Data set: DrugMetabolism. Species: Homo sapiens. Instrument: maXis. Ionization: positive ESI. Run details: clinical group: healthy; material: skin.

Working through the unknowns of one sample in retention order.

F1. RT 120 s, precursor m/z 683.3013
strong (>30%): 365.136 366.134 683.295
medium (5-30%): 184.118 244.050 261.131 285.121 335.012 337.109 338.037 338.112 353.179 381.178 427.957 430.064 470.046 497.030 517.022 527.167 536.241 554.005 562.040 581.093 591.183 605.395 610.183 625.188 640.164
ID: Candidate ion formulas, none certain: C32H47N2O14+, score 0.19.

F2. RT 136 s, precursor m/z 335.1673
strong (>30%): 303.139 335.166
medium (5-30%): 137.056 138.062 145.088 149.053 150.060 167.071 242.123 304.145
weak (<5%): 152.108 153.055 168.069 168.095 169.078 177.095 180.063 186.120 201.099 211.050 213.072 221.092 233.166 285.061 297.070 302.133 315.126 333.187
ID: Precursor loses CH4O to 303.139. Small ions: 152.108 C9H14NO+.

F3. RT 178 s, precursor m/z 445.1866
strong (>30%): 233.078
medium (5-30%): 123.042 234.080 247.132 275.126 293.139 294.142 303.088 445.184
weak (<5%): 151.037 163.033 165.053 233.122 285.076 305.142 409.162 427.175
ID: Candidate ion formulas, none certain: C25H25N4O4+, score 0.16.

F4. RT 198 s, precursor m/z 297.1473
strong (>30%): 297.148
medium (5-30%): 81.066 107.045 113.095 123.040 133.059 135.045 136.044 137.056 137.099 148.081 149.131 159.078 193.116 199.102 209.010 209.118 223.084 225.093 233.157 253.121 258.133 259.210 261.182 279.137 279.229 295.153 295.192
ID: Ion formula probably C19H21O3+. A better scan would help confirm this.

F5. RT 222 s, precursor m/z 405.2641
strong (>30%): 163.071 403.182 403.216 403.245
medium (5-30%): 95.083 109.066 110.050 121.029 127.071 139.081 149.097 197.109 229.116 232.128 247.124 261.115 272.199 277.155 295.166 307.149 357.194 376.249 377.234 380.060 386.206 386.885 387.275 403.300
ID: Precursor loses C2H4 to 377.234. Small ions: 109.066 C7H9O+.

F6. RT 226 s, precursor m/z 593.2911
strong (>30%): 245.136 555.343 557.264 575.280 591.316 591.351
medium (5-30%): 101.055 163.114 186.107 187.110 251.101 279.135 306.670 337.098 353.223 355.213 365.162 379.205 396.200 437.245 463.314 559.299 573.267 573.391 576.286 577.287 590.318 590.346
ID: Precursor loses H2O to 575.280, H2S to 559.299, 2 H2O to 557.264.

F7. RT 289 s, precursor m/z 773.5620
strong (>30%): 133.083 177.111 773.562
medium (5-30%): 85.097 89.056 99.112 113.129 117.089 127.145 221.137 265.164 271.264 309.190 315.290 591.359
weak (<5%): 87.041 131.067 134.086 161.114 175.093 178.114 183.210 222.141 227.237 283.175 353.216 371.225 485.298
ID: Ion formula probably C39H81O14+. A better scan would help confirm this.

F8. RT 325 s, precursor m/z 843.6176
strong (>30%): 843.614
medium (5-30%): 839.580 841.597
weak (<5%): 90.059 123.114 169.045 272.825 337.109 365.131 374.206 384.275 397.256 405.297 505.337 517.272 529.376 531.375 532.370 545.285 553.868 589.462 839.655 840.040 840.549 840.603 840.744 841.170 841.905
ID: Ion formula probably C56H84NaO4+. This ion alone may not settle the call.

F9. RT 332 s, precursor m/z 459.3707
strong (>30%): 309.280 [C20H37O2+]
medium (5-30%): 310.285 441.368 457.329
weak (<5%): 81.067 83.079 97.100 [C7H13+] 107.079 121.097 124.138 155.101 159.114 161.126 203.069 215.052 217.196 235.156 303.255 311.281 397.350 407.364 415.355 425.339 425.384 439.353 440.360 456.336 457.375
ID: Ion formula probably C26H51O6+.

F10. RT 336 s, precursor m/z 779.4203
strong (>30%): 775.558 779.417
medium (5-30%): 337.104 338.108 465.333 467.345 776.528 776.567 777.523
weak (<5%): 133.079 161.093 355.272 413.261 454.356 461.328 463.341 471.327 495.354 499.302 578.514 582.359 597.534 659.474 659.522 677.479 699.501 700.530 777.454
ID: No confident match or formula.

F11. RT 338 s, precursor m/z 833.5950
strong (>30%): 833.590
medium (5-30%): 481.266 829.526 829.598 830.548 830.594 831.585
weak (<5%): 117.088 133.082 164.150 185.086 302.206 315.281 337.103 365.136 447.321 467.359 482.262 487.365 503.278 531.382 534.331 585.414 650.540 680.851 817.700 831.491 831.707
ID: Ion formula probably C48H83NO8P+. The selected precursor is its M+1 isotope peak.

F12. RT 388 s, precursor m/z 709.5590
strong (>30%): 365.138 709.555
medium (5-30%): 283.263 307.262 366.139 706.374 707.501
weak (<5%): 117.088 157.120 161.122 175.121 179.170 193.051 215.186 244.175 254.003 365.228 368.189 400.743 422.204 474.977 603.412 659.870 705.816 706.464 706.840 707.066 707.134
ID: Ion formula probably C38H78NO10+. The selected precursor is its M+1 isotope peak.
